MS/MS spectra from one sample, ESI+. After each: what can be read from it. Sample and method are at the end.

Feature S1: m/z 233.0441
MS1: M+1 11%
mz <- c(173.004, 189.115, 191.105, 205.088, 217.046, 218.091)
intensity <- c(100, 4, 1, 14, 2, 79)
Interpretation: Tentative composition C12H9O5+. A better scan would help confirm this. Much of the strong signal is not assigned to this ion. It comes off at 5154 s. CE 35.

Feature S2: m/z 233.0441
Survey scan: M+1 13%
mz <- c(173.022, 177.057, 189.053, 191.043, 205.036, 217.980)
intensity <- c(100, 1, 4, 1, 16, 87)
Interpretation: Tentative composition C12H9O5+. A better scan would help confirm this. Much of the strong signal is not assigned to this ion. It comes off at 5158 s. CE 35.

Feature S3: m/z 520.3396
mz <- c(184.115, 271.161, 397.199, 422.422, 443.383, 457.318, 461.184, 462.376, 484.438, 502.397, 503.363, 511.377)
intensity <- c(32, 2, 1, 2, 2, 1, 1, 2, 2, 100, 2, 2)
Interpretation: Tentative composition C26H51NO7P+. A better scan would help confirm this. Much of the strong signal is not assigned to this ion. The spectrum may be mixed. It comes off at 5096 s. CE 35.

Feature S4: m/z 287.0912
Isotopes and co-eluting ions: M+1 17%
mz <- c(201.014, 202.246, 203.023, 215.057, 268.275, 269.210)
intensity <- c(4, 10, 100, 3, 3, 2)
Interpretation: Tentative composition C16H15O5+. A better scan would help confirm this. Much of the strong signal is not assigned to this ion. It comes off at 5096 s. CE 35.

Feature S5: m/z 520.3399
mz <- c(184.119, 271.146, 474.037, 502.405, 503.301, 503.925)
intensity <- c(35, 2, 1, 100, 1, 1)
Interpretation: Tentative composition C26H51NO7P+. A better scan would help confirm this. Much of the strong signal is not assigned to this ion. The spectrum may be mixed. It comes off at 5094 s. CE 35.

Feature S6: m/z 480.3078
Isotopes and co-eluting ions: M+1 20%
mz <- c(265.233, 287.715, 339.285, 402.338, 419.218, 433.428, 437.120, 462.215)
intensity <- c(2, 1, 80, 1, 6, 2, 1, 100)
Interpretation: Tentative composition C23H47NO7P+. Much of the strong signal is not assigned to this ion. It comes off at 5152 s. CE 35.

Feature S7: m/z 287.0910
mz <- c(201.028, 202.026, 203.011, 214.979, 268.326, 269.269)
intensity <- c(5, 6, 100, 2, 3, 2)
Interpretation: Tentative composition C16H15O5+. A better scan would help confirm this. It comes off at 5111 s. CE 35.

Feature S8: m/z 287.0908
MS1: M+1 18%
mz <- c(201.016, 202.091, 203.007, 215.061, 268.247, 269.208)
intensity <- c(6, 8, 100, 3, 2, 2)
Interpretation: Tentative composition C16H15O5+. A better scan would help confirm this. Much of the strong signal is not assigned to this ion. It comes off at 5104 s. CE 35.

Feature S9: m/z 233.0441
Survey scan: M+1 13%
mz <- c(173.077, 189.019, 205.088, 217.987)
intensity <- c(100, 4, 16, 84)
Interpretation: Tentative composition C12H9O5+. A better scan would help confirm this. Much of the strong signal is not assigned to this ion. It comes off at 5157 s. CE 35.

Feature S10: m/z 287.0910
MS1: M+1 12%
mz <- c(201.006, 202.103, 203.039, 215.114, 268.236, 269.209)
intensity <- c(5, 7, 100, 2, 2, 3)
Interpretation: Tentative composition C16H15O5+. A better scan would help confirm this. Much of the strong signal is not assigned to this ion. It comes off at 5109 s. CE 35.

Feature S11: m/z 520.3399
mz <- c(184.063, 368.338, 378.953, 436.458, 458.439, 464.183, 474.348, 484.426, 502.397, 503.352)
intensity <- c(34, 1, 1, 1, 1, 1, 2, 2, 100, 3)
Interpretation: Tentative composition C26H51NO7P+. A better scan would help confirm this. Much of the strong signal is not assigned to this ion. The spectrum may be mixed. It comes off at 5098 s. CE 35.

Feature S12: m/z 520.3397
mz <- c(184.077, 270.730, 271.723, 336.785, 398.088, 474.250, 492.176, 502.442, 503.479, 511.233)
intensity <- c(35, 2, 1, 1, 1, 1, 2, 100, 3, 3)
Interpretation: Tentative composition C26H51NO7P+. Much of the strong signal is not assigned to this ion. The spectrum may be mixed. It comes off at 5103 s. CE 35.

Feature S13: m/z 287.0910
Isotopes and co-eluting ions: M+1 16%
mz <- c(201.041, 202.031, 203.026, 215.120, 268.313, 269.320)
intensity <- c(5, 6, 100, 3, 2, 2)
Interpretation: Tentative composition C16H15O5+. A better scan would help confirm this. Much of the strong signal is not assigned to this ion. It comes off at 5098 s. CE 35.

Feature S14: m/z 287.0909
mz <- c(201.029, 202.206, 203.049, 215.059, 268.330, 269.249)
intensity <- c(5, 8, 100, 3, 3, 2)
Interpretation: Tentative composition C16H15O5+. Likely class: Coumarins and derivatives. A better scan would help confirm this. Confidence 0.81. It comes off at 5094 s. CE 35.
Ranked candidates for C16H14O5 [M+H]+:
Oxypeucedanin, CC1(C)OC1COc1c2ccoc2cc2oc(=O)ccc12 (21%)
Pabulenol, C=C(C)C(O)COc1c2ccoc2cc2oc(=O)ccc12 (3%)
not listed (76%)

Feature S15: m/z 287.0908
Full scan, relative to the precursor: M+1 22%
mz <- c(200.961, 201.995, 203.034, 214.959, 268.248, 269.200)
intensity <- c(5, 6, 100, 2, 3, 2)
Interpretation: Tentative composition C16H15O5+. Likely class: Coumarins and derivatives. Confidence 0.82. It comes off at 5102 s. CE 35.
Ranked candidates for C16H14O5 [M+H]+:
Oxypeucedanin, CC1(C)OC1COc1c2ccoc2cc2oc(=O)ccc12 (29%)
Pabulenol, C=C(C)C(O)COc1c2ccoc2cc2oc(=O)ccc12 (4%)
not listed (67%)
Annotated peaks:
203.034 = C11H7O4+ loss of C5H8O

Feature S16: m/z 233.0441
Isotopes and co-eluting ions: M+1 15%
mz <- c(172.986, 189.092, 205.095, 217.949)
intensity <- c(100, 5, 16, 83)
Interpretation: Reads as inorganic or metal-containing ion. Confidence 0.65. It comes off at 5155 s. CE 35.

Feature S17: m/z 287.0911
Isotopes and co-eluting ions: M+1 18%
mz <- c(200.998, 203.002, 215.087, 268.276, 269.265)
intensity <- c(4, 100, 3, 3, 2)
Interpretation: Tentative composition C16H15O5+. A better scan would help confirm this. Much of the strong signal is not assigned to this ion. It comes off at 5107 s. CE 35.

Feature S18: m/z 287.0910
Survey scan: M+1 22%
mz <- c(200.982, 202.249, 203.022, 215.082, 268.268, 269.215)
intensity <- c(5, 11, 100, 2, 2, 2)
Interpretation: Tentative composition C16H15O5+. A better scan would help confirm this. Much of the strong signal is not assigned to this ion. It comes off at 5113 s. CE 35.

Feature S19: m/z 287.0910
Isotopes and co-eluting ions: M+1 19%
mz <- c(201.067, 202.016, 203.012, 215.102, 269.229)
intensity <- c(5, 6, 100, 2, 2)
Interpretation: Tentative composition C16H15O5+. A better scan would help confirm this. It comes off at 5100 s. CE 35.

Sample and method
Listed for the study as a whole: Petroselinum crispum, blank sample
MS platform: LTQ-FT (Thermo Fisher Scientific)
Sample: tissue: shoot; organism: Petroselinum crispum; treatment: cultivation shelf grown
Project: LC-MS analysis of parsley
